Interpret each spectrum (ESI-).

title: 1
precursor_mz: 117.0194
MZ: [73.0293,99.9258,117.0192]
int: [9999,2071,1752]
label: ["C3H5O2- (loss of CO2)",null,"C4H5O4- precursor"]
Annotation: [M-H]- of C4H6O4, probably Succinic acid, O=C(O)CCC(=O)O. (p = 0.75).
Ranked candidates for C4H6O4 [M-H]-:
Succinic acid, O=C(O)CCC(=O)O, p=0.75
other, p=0.25

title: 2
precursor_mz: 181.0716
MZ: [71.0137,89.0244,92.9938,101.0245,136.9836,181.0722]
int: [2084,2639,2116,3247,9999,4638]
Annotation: Ion formula C6H13O6-; adduct and structure open.

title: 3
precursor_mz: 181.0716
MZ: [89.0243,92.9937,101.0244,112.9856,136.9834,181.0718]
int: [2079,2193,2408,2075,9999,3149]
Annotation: Ion formula C6H13O6-; adduct and structure open. Some main peaks are unassigned, so the spectrum may be mixed.
